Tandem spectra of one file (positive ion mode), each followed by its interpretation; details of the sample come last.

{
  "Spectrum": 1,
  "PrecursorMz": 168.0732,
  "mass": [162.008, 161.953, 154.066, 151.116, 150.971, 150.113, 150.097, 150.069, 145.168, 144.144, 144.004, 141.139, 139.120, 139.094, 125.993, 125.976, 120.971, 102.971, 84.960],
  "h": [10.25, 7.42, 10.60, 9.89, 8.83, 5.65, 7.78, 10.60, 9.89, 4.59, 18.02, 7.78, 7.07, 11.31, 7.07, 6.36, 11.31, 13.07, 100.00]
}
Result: No confident formula. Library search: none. Elutes at 105 s.

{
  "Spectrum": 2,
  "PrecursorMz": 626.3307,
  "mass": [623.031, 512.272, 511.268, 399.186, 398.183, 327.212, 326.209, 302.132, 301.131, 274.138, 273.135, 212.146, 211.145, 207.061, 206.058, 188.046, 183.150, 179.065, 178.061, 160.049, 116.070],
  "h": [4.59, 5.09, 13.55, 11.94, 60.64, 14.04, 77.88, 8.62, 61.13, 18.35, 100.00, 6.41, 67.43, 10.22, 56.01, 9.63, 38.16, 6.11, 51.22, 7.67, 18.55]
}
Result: Likely formula C31H43N7O7 ([M+H]+, ion C31H44N7O7+). Elutes at 188 s.
Peaks:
398.183: C20H24N5O4+
211.145: C11H19N2O2+
188.046: C9H6N3O2+
183.150: C10H19N2O+
178.061: C8H8N3O2+
160.049: C8H6N3O+
116.070: C5H10NO2+

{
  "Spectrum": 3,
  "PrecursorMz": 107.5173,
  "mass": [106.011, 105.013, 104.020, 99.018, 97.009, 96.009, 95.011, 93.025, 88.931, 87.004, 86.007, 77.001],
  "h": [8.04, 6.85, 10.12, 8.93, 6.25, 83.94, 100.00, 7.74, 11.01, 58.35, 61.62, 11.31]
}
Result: No confident formula. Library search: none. Elutes at 612 s.

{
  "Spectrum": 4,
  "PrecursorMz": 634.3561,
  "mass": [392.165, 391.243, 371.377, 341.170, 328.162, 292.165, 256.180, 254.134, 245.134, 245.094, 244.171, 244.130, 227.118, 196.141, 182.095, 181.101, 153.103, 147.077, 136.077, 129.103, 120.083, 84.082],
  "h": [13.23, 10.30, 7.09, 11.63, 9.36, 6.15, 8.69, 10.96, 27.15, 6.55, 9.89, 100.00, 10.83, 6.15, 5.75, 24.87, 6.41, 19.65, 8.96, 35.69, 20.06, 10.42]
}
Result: Likely formula C30H47N7O8 ([M+H]+, ion C30H48N7O8+). This scan alone may not settle the call. Elutes at 123 s.
Peaks:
392.165: C16H22N7O5+
292.165: C15H22N3O3+
256.180: C16H22N3+
245.094: C18H13O+
244.171: C16H22NO+
227.118: C14H15N2O+
196.141: C5H18N5O3+
182.095: C13H12N+
181.101: C14H13+
153.103: C8H13N2O+
147.077: C5H11N2O3+
129.103: C6H13N2O+
84.082: C5H10N+
Chance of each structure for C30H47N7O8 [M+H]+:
CC(C)C(NC(=O)C(CCCCN)NC(=O)C(N)Cc1ccc(O)cc1)C(=O)N1CCCC1C(=O)NC(CCC(N)=O)C(=O)O (in silico), p=0.11
CC(C)C(NC(=O)C(Cc1ccc(O)cc1)NC(=O)C(N)CCCCN)C(=O)N1CCCC1C(=O)NC(CCC(N)=O)C(=O)O (in silico), p=0.03
other, p=0.86

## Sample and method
Source given for the study: Escherichia coli
Instrument: maXis 4G
Preparation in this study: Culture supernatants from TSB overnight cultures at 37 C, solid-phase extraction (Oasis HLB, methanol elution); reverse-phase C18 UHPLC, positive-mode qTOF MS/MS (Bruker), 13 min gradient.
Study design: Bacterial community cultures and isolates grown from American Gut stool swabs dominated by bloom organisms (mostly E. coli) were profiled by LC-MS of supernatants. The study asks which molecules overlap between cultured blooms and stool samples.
Material: culture supernatant
Extract: solid-phase extraction, methanol eluate
Medium: tryptic soy broth
Data set: AMG Bloom Attack
